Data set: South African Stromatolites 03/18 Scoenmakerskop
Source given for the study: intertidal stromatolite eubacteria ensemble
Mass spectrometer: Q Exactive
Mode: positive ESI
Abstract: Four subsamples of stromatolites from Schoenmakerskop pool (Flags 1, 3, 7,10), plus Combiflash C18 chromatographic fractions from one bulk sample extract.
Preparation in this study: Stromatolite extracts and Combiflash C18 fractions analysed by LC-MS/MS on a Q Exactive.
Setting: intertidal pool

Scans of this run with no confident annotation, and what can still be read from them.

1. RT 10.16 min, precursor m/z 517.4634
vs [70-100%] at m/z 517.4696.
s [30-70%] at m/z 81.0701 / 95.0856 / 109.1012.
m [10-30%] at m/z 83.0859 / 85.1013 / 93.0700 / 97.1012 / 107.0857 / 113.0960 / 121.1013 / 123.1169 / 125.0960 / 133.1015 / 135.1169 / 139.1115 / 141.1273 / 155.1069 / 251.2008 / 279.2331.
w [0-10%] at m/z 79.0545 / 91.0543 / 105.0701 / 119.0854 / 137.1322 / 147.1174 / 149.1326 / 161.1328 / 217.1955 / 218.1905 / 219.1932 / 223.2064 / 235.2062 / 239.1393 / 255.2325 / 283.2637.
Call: Ranked ion formulas (unconfirmed): C34H61O3+ (score 0.56, explains 96%). Top candidate: [M+H]+ of C34H60O3. If C34H61O3+: fragment formulas: 283.2637 C18H35O2+, 279.2331 C18H31O2+, 255.2325 C16H31O2+, 251.2008 C16H27O2+, 235.2062 C16H27O+, 223.2064 C15H27O+, 217.1955 C16H25+, 161.1328 C12H17+, 155.1069 C9H15O2+, 149.1326 C11H17+, 147.1174 C11H15+, 141.1273 C9H17O+, 139.1115 C9H15O+, 137.1322 C10H17+, 135.1169 C10H15+, 133.1015 C10H13+, 125.0960 C8H13O+, 123.1169 C9H15+, 119.0854 C9H11+, 113.0960 C7H13O+, 109.1012 C8H13+, 107.0857 C8H11+, 105.0701 C8H9+, 97.1012 C7H13+, 95.0856 C7H11+, 93.0700 C7H9+, 91.0543 C7H7+, 85.1013 C6H13+, 83.0859 C6H11+, 81.0701 C6H9+, 79.0545 C6H7+.

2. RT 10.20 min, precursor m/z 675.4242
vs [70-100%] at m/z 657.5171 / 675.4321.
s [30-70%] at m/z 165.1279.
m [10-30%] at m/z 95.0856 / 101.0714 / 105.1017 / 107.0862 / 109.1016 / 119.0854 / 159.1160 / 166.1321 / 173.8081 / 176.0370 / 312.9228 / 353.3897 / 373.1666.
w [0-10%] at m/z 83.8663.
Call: Fragments with one fitting formula: 165.1279 C11H17O+, 119.0854 C9H11+, 109.1016 C8H13+, 107.0862 C8H11+, 105.1017 C4H13N2O+, 101.0714 C4H9N2O+, 95.0856 C7H11+.

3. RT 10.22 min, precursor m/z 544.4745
vs [70-100%] at m/z 526.4614 [C35H60NO2+ (H2O lost)].
s [30-70%] at m/z 91.0543 [C7H7+] / 105.0700 [C8H9+] / 117.0698 [C9H9+] / 131.0854 [C10H11+] / 218.1904 [C15H24N+].
m [10-30%] at m/z 81.0701 [C6H9+] / 83.0857 [C6H11+] / 95.0856 [C7H11+] / 97.1012 [C7H13+] / 109.1013 [C8H13+] / 119.0854 [C9H11+] / 120.0811 [C8H10N+] / 123.1169 [C9H15+] / 133.1014 [C10H13+] / 145.1014 [C11H13+] / 146.0604 [C9H8NO+] / 157.1012 [C12H13+] / 164.0712 [C9H10NO2+] / 244.1696 [C16H22NO+] / 262.1809 [C16H24NO2+] / 266.1021.
w [0-10%] at m/z 107.0861 [C8H11+] / 111.1168 [C8H15+] / 121.1009 / 143.0857 [C11H11+] / 147.1171 [C11H15+] / 159.1172 [C12H15+] / 171.1170 [C13H15+] / 173.1330 [C13H17+] / 183.1169 [C14H15+] / 191.1071 [C12H15O2+] / 201.1634 [C15H21+] / 308.2946 [C20H38NO+] / 326.3067 [C20H40NO2+] / 508.4478.
Call: Best ion formula, uncertain: C35H62NO3+. This scan alone may not settle the call.

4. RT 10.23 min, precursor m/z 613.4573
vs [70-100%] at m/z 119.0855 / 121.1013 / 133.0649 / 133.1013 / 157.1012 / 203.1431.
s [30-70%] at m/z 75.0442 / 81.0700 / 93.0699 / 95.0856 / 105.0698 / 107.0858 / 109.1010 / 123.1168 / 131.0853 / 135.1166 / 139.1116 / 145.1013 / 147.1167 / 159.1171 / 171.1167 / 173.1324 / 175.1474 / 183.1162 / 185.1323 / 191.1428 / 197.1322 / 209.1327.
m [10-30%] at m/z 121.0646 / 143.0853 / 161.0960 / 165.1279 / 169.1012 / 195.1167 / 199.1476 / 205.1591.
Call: Fragments with one fitting formula: 173.1324 C13H17+, 171.1167 C13H15+, 169.1012 C13H13+, 165.1279 C11H17O+, 159.1171 C12H15+, 157.1012 C12H13+, 147.1167 C11H15+, 145.1013 C11H13+, 143.0853 C11H11+, 139.1116 C9H15O+, 135.1166 C10H15+, 133.1013 C10H13+, 131.0853 C10H11+, 123.1168 C9H15+, 121.0646 C8H9O+, 119.0855 C9H11+, 109.1010 C8H13+, 107.0858 C8H11+, 105.0698 C8H9+, 95.0856 C7H11+, 93.0699 C7H9+, 81.0700 C6H9+, 75.0442 C3H7O2+. Ranked ion formulas (unconfirmed): C37H61N2O5+ (score 0.22, explains 100%).

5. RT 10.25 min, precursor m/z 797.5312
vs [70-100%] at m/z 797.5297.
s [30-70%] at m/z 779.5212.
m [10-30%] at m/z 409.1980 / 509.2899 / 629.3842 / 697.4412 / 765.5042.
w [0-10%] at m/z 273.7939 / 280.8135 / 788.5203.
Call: Precursor loses H2O to 779.5212, CH4O to 765.5042.

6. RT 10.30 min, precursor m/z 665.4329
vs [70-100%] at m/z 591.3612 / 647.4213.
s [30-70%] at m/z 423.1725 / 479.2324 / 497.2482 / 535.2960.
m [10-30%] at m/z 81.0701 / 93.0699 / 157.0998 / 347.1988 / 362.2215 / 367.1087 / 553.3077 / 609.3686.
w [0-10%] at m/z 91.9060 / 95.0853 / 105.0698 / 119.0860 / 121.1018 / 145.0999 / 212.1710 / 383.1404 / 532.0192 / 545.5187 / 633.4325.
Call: Precursor loses H2O to 647.4213, C4H8 to 609.3686. Fragments with one fitting formula: 119.0860 C9H11+, 105.0698 C8H9+, 95.0853 C7H11+, 93.0699 C7H9+, 81.0701 C6H9+.

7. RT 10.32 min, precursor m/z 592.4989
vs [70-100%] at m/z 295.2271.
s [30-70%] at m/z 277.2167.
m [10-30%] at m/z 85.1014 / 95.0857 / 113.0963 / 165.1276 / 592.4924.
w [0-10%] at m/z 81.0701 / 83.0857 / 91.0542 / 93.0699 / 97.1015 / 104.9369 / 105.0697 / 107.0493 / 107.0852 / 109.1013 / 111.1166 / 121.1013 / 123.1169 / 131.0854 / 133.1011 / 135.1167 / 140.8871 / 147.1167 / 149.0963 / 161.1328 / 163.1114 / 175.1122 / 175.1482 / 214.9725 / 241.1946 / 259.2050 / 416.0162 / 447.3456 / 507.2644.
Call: Fragments with one fitting formula: 165.1276 C11H17O+, 147.1167 C11H15+, 135.1167 C10H15+, 123.1169 C9H15+, 113.0963 C7H13O+, 109.1013 C8H13+, 107.0852 C8H11+, 95.0857 C7H11+, 93.0699 C7H9+, 85.1014 C6H13+, 83.0857 C6H11+, 81.0701 C6H9+.

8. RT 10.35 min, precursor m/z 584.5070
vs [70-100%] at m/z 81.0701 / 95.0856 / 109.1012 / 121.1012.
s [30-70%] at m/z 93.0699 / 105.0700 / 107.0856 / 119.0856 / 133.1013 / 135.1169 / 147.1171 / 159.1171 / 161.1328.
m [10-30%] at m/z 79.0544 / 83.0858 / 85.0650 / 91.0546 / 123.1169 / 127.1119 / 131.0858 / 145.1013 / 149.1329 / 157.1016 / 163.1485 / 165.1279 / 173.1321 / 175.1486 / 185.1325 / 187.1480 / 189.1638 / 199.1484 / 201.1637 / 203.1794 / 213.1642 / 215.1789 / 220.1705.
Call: Fragments with one fitting formula: 173.1321 C13H17+, 165.1279 C11H17O+, 163.1485 C12H19+, 161.1328 C12H17+, 159.1171 C12H15+, 157.1016 C12H13+, 149.1329 C11H17+, 147.1171 C11H15+, 145.1013 C11H13+, 135.1169 C10H15+, 133.1013 C10H13+, 131.0858 C10H11+, 127.1119 C8H15O+, 123.1169 C9H15+, 119.0856 C9H11+, 109.1012 C8H13+, 107.0856 C8H11+, 105.0700 C8H9+, 95.0856 C7H11+, 93.0699 C7H9+, 91.0546 C7H7+, 85.0650 C5H9O+, 83.0858 C6H11+, 81.0701 C6H9+, 79.0544 C6H7+. Ranked ion formulas (unconfirmed): C35H70NO3S+ (score 0.40, explains 100%).

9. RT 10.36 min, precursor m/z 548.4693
vs [70-100%] at m/z 322.2743 [C20H36NO2+].
m [10-30%] at m/z 91.9045 / 304.2640 [C20H34NO+] / 512.4452 [C34H58NO2+ (2 H2O lost)].
w [0-10%] at m/z 81.0703 [C6H9+] / 93.0697 [C7H9+] / 95.0856 [C7H11+] / 107.0856 [C8H11+] / 208.8800 / 313.9168.
Call: Best ion formula, uncertain: C34H62NO4+.

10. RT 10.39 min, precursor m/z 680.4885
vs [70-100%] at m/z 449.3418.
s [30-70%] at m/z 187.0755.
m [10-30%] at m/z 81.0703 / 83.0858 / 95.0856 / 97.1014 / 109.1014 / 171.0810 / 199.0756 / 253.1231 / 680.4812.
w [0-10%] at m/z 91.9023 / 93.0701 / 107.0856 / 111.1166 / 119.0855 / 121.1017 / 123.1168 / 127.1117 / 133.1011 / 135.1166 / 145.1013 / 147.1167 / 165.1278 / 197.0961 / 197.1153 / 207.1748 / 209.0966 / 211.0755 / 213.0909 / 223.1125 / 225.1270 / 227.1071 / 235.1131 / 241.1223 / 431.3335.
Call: Ranked ion formulas (unconfirmed): C42H66NO6+ (score 0.55, explains 100%). If C42H66NO6+: assigned ions: 449.3418 C31H45O2+, 253.1231 C17H17O2+, 241.1223 C16H17O2+, 227.1071 C15H15O2+, 225.1270 C16H17O+, 223.1125 C16H15O+, 213.0909 C14H13O2+, 211.0755 C14H11O2+, 209.0966 C15H13O+, 207.1748 C14H23O+, 199.0756 C13H11O2+, 197.0961 C14H13O+, 187.0755 C12H11O2+, 171.0810 C12H11O+, 165.1278 C11H17O+, 147.1167 C11H15+, 145.1013 C11H13+, 135.1166 C10H15+, 133.1011 C10H13+, 127.1117 C8H15O+, 123.1168 C9H15+, 119.0855 C9H11+, 111.1166 C8H15+, 109.1014 C8H13+, 107.0856 C8H11+, 97.1014 C7H13+, 95.0856 C7H11+, 93.0701 C7H9+, 83.0858 C6H11+, 81.0703 C6H9+.

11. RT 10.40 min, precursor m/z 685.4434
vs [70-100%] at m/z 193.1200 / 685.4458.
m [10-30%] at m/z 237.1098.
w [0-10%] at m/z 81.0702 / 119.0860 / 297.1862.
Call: Fragments with one fitting formula: 119.0860 C9H11+, 81.0702 C6H9+.

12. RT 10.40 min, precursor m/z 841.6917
vs [70-100%] at m/z 841.6900 [precursor].
s [30-70%] at m/z 291.1934 [C16H28NaO3+] / 585.4491 [C35H62NaO5+].
w [0-10%] at m/z 81.0698 [C6H9+] / 91.9056 / 95.0857 [C7H11+] / 121.1018 / 125.0965 [C8H13O+] / 134.9362 / 168.9629 / 272.8924.
Call: Best ion formula, uncertain: C51H94NaO7+.

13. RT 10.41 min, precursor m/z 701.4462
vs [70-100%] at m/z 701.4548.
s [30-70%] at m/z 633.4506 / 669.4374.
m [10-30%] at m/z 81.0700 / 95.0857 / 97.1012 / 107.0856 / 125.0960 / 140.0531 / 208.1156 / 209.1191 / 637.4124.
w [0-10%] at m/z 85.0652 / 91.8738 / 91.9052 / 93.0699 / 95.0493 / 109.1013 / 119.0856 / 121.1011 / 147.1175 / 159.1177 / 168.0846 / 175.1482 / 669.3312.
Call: Fragments with one fitting formula: 147.1175 C11H15+, 125.0960 C8H13O+, 119.0856 C9H11+, 109.1013 C8H13+, 107.0856 C8H11+, 97.1012 C7H13+, 95.0857 C7H11+, 95.0493 C6H7O+, 93.0699 C7H9+, 85.0652 C5H9O+, 81.0700 C6H9+.

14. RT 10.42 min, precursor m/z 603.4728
vs [70-100%] at m/z 81.0702 [C6H9+] / 95.0857 [C7H11+] / 109.1013 [C8H13+] / 336.2621.
s [30-70%] at m/z 79.0546 [C6H7+] / 93.0701 [C7H9+] / 107.0857 [C8H11+] / 121.1013 / 131.0859 [C10H11+] / 133.1011 [C10H13+] / 145.1012 [C11H13+] / 161.1331 [C12H17+] / 335.2593 [C21H35O3+] / 568.4408.
m [10-30%] at m/z 91.9042 / 105.0696 [C8H9+] / 119.0863 [C9H11+] / 159.1177 [C12H15+] / 448.4086.
Call: Best ion formula, uncertain: C36H63N2O5+.

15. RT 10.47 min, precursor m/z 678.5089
vs [70-100%] at m/z 81.0702 [C6H9+] / 91.0544 [C7H7+] / 93.0700 [C7H9+] / 131.0856 [C10H11+] / 359.2586 [C23H35O3+].
s [30-70%] at m/z 79.0545 [C6H7+] / 95.0856 [C7H11+] / 105.0699 [C8H9+] / 107.0856 [C8H11+] / 109.1015 [C8H13+] / 117.0699 [C9H9+] / 119.0856 [C9H11+] / 121.1013 / 133.1013 [C10H13+] / 145.1011 [C11H13+] / 159.1172 [C12H15+] / 173.1327 [C13H17+] / 201.1639 [C15H21+] / 267.2108 [C20H27+].
m [10-30%] at m/z 129.0548 [C6H9O3+] / 129.0696 [C10H9+] / 135.1169 [C10H15+] / 143.0854 [C11H11+] / 147.1170 [C11H15+] / 149.1327 [C11H17+] / 157.1009 [C12H13+] / 161.1327 [C12H17+] / 169.1012 [C13H13+] / 171.1171 [C13H15+] / 175.1483 [C13H19+] / 185.1328 [C14H17+] / 187.1483 [C14H19+] / 197.1322 [C15H17+] / 199.1480 [C15H19+] / 285.2217 [C20H29O+] / 333.2436 [C21H33O3+].
Call: Best ion formula, uncertain: C43H68NO5+.

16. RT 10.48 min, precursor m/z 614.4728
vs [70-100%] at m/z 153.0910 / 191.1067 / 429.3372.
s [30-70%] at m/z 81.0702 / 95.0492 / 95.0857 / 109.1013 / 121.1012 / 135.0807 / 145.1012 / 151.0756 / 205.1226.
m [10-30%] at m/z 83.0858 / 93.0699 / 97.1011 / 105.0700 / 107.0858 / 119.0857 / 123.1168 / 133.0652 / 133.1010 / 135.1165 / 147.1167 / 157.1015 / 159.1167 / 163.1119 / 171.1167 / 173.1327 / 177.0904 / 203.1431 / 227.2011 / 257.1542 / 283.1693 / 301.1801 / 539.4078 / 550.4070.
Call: Fragments with one fitting formula: 173.1327 C13H17+, 171.1167 C13H15+, 163.1119 C11H15O+, 159.1167 C12H15+, 157.1015 C12H13+, 147.1167 C11H15+, 145.1012 C11H13+, 135.1165 C10H15+, 135.0807 C9H11O+, 133.1010 C10H13+, 123.1168 C9H15+, 119.0857 C9H11+, 109.1013 C8H13+, 107.0858 C8H11+, 105.0700 C8H9+, 97.1011 C7H13+, 95.0857 C7H11+, 95.0492 C6H7O+, 93.0699 C7H9+, 83.0858 C6H11+, 81.0702 C6H9+. Ranked ion formulas (unconfirmed): C33H64N3O7+ (score 0.08, explains 93%).
